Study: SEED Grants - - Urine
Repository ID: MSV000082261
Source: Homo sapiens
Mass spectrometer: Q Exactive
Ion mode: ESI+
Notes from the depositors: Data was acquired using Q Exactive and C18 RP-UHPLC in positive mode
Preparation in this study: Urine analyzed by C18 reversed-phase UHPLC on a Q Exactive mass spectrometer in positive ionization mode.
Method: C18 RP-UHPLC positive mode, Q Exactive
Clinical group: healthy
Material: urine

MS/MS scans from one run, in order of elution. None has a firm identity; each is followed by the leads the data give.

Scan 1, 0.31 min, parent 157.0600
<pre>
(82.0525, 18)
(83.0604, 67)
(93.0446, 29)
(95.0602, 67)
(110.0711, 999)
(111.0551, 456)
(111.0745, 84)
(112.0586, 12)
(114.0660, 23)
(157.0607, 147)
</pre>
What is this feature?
Composition C6H9N2O3+; not identified further. Much of the strong signal is not assigned to this ion.

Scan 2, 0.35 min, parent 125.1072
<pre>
(80.0495, 24) C5H6N+ loss of C2H7N
(82.0652, 34) C5H8N+ loss of C2H5N
(83.0605, 12) C4H7N2+ loss of C3H6
(96.0443, 19)
(96.0681, 18)
(97.0760, 56) C5H9N2+ loss of C2H4
(98.0599, 12)
(108.0443, 83)
(109.0761, 12) C6H9N2+ loss of CH4
(125.1072, 999) C7H13N2+ precursor
</pre>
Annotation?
Composition C7H13N2+; not identified further.

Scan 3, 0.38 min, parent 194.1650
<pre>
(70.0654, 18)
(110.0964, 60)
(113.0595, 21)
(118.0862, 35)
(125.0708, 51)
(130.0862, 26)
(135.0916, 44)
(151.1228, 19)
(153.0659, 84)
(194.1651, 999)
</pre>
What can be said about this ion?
Composition C11H20N3+; not identified further. This scan alone may not settle the call.

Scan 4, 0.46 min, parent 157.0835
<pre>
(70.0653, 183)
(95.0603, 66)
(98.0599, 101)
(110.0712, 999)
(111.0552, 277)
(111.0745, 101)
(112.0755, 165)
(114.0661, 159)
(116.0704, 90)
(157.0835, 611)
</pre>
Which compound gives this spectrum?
Low-mass fragments fit 116.0704 C5H10NO2+, 114.0661 C4H8N3O+, 112.0755 C6H10NO+, 111.0552 C5H7N2O+, 110.0712 C5H8N3+, 98.0599 C5H8NO+, 95.0603 C5H7N2+. Often a marker: 110.0712 (histidine immonium); isomers are possible.

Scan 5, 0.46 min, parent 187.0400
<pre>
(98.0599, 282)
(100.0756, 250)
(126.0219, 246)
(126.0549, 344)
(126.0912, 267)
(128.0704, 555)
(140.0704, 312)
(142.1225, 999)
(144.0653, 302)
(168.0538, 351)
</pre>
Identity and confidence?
Low-mass fragments fit 140.0704 C7H10NO2+, 126.0549 C6H8NO2+, 98.0599 C5H8NO+.

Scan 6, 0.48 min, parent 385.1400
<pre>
(70.0654, 125) C4H8N+
(84.0444, 79) C4H6NO+
(88.0393, 483) C3H6NO2+
(120.0807, 142) C8H10N+
(130.0498, 999) C5H8NO3+
(156.0767, 98)
(166.0860, 96) C9H12NO2+
(220.0637, 83) C8H14NO4S+ loss of C9H11NO2
(220.1179, 89) C9H18NO5+ loss of C8H7NOS
(252.0725, 125) C15H12N2S+•
</pre>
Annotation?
Ion formula probably C17H25N2O6S+.
Possible structures for C17H24N2O6S [M+H]+ (probability): CC(=O)NC(CSCC(O)CO)C(=O)NC(Cc1ccccc1)C(=O)O (in silico) (0.10) | other (0.90)

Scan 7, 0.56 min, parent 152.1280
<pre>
(57.0339, 20)
(59.0496, 999) C3H7O+ loss of C3H11NO2
(60.0529, 21)
(95.0127, 28)
(96.0443, 26)
(109.0760, 22)
(110.0599, 23)
(117.0909, 51) C6H13O2+ loss of H2O + NH3
(125.0709, 38)
(135.1014, 21)
</pre>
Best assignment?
Likely formula C6H14O3 ([M+NH4]+, ion C6H18NO3+). Likely class: Organooxygen compounds.
Possible structures for C6H14O3 [M+NH4]+ (probability): poly(propylene glycol) macromolecule, CC(O)COC(C)CO (0.12) | 1,1'-oxydi-2-propanol, CC(O)COCC(C)O (0.12) | 3-(3-hydroxypropoxy)propan-1-ol, OCCCOCCCO (0.04) | other (0.72)

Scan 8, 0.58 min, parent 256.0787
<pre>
(81.0336, 147) C5H5O+ loss of C4H10NNaO5
(84.0445, 565) C4H6NO+ loss of C5H9NaO5
(85.0285, 595) C4H5O2+ loss of C5H10NNaO4
(109.0284, 512) C6H5O2+ loss of C3H10NNaO4
(109.0648, 161) C7H9O+ loss of C2H6NNaO5
(112.0368, 480) C3H7NNaO2+ loss of C6H8O4
(126.0549, 181) C6H8NO2+ loss of C3H7NaO4
(130.0499, 999) C5H8NO3+ loss of C4H7NaO3
(148.1120, 139)
(256.0793, 467) C9H15NNaO6+ precursor
</pre>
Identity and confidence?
Ion formula probably C9H15NNaO6+. This ion alone may not settle the call.

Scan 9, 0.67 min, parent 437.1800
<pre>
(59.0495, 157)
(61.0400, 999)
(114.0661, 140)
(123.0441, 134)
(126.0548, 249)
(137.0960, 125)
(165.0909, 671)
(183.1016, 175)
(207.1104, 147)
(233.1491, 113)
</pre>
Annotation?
Low-mass fragments fit 137.0960 C9H13O+, 126.0548 C6H8NO2+, 123.0441 C7H7O2+, 114.0661 C4H8N3O+, 59.0495 C3H7O+.

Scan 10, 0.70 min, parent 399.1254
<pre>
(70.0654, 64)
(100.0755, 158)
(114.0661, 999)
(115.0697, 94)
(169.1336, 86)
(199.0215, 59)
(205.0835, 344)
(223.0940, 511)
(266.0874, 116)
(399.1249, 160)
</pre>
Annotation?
Mass differences fit C6H8O6 to 223.0940. Ranked ion formulas (unconfirmed): C14H19N6O8+, score 0.58. If right, neutral C14H18N6O8, [M+H]+. Assuming C14H19N6O8+: fragment formulas: 223.0940 C8H11N6O2+, 205.0835 C8H9N6O+, 114.0661 C4H8N3O+, 100.0755 C5H10NO+, 70.0654 C4H8N+.

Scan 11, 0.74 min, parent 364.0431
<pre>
(85.0284, 344) C4H5O2+
(86.0965, 253)
(107.0491, 112) C7H7O+
(114.0662, 999)
(153.0542, 264) C8H9O3+
(169.0494, 271) C8H9O4+ loss of C6H6KNO4
(170.0529, 256)
(171.0657, 381) C8H11O4+ loss of C6H4KNO4
(188.0107, 284) C8H7KNO2+ loss of C6H8O6
(364.0442, 383) C14H15KNO8+ precursor
</pre>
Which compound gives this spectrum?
Ion formula probably C14H15KNO8+. This ion alone may not settle the call.

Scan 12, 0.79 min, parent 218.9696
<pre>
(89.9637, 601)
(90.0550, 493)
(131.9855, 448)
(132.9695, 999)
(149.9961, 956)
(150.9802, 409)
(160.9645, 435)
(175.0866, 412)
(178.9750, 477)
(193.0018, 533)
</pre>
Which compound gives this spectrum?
Mass differences fit C3H2O3 to 132.9695.

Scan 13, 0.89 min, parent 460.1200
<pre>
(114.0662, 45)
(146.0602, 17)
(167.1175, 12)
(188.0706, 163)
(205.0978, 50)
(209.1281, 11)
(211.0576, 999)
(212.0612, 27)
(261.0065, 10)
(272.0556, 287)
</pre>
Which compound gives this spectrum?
Ranked ion formulas (unconfirmed): C18H26N3O7S2+, score 0.67. If right, neutral C18H25N3O7S2, [M+H]+. Assuming C18H26N3O7S2+: fragments: 205.0978 C11H13N2O2+, 188.0706 C11H10NO2+, 114.0662 C4H8N3O+.

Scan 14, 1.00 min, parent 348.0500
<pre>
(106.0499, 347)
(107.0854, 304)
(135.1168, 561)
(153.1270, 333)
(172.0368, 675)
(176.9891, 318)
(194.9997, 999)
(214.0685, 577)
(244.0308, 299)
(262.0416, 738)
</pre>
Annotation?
Low-mass fragments fit 135.1168 C10H15+, 107.0854 C8H11+, 106.0499 C3H8NO3+.

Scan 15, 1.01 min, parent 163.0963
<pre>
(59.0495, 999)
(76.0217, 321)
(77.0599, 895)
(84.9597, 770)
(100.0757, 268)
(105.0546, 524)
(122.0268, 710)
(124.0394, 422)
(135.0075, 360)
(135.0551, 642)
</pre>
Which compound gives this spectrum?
Low-mass fragments fit 105.0546 C4H9O3+, 100.0757 C5H10NO+, 77.0599 C3H9O2+, 59.0495 C3H7O+.
